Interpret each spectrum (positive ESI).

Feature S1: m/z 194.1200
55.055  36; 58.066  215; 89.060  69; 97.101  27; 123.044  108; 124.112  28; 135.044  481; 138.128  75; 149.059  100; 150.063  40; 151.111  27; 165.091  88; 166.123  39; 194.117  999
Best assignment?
By mass alone: 89.060 C4H9O2+, 58.066 C3H8N+. Observed at 2.8 min.

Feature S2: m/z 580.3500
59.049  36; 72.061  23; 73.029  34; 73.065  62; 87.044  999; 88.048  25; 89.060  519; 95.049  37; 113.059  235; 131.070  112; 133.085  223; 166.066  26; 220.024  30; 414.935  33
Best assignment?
Tentative composition C24H54NO14+. Likely class: Organooxygen compounds. Estimated probability 0.66. Observed at 2.8 min.
Fragment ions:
  73.065 C4H9O+
  87.044 C4H7O2+
  89.060 C4H9O2+
  113.059 C6H9O2+
  131.070 C6H11O3+
Ranked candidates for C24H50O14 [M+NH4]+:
  0.20 OCCOCCOCCOCCOCCOCCOCCOCCOCCOCCOCCOCCOO
  0.04 OCCOCCOCCOCCOCCOCCOOCCOCCOCCOCCOCCOCCO
  0.76 other

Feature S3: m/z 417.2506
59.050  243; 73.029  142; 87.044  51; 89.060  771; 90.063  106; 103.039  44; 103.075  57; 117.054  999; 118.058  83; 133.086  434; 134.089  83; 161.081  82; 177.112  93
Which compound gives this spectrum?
Formula candidates: C20H38N2O5P+ 0.10. By mass alone: 117.054 C5H9O3+, 103.075 C5H11O2+, 89.060 C4H9O2+, 87.044 C4H7O2+, 73.029 C3H5O2+, 59.050 C3H7O+. Possible markers: 89.060 (polyethylene glycol unit). Observed at 2.8 min.

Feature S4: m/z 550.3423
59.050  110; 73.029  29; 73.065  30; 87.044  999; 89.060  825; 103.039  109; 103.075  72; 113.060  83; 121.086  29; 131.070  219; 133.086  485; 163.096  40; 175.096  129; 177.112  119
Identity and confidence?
C23H52NO13+; most likely C23H48O13 as [M+NH4]+. No structure assigned. Estimated probability 0.88. Observed at 2.9 min.
Fragment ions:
  59.050 C3H7O+
  87.044 C4H7O2+
  89.060 C4H9O2+
  103.039 C4H7O3+
  103.075 C5H11O2+
  113.060 C6H9O2+
  131.070 C6H11O3+
  175.096 C8H15O4+
  177.112 C8H17O4+

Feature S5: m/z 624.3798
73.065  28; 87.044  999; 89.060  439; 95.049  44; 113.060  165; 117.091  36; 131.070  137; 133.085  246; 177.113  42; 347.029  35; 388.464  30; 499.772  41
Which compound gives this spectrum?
By mass alone: 131.070 C6H11O3+, 113.060 C6H9O2+, 89.060 C4H9O2+, 87.044 C4H7O2+. Possible markers: 89.060 (polyethylene glycol unit). Observed at 2.9 min.

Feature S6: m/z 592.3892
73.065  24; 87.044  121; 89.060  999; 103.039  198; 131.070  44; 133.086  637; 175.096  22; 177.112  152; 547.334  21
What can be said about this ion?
C26H58NO13+; most likely C26H54O13 as [M+NH4]+. No structure assigned. Likely class: Organooxygen compounds. Estimated probability 0.76. Observed at 3.0 min.
Fragment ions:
  87.044 C4H7O2+
  89.060 C4H9O2+
  103.039 C4H7O3+
  131.070 C6H11O3+
  177.112 C8H17O4+
Ranked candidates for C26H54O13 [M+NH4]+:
  0.43 CCOCCOCCOCCOCCOCCOCCOCCOCCOCCOCCOCCOCCO
  0.05 OCCOCCOCCOCCOCCOCCCCOCCOCCOCCOCCOCCOCCO
  0.52 other

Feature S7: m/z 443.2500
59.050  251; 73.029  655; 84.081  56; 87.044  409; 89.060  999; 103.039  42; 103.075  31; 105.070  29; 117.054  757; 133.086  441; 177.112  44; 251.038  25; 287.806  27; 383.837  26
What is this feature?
C19H39O11+; most likely C19H38O11 as [M+H]+. No structure assigned. Estimated probability 0.73. Observed at 3.0 min.
Fragment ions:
  59.050 C3H7O+
  73.029 C3H5O2+
  87.044 C4H7O2+
  89.060 C4H9O2+
  103.039 C4H7O3+
  117.054 C5H9O3+
  177.112 C8H17O4+
Ranked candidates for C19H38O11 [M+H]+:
  0.17 O=COCCOCCOCCOCCOCCOCCOCCOCCOCCO (in silico)
  0.05 O=C(O)CCOCCOCCOCCOCCOCCOCCOCCOCCO
  0.78 other

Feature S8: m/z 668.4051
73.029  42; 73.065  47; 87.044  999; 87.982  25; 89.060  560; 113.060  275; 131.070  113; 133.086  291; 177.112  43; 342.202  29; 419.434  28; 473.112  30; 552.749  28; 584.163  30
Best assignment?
By mass alone: 131.070 C6H11O3+, 113.060 C6H9O2+, 89.060 C4H9O2+, 87.044 C4H7O2+. Possible markers: 89.060 (polyethylene glycol unit). Observed at 3.0 min.

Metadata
Source: Homo sapiens
Mass spectrometer: Q Exactive
Run details: treatment: baseline (normal sleep); extract: ethanol-water (9:1); time: visit 2; method: C18 reverse phase, positive mode, Q Exactive; material: stool
Project: ONR Primary - Stool
Keywords: metabolomics, GNPS, Humans, Sleep
Accession: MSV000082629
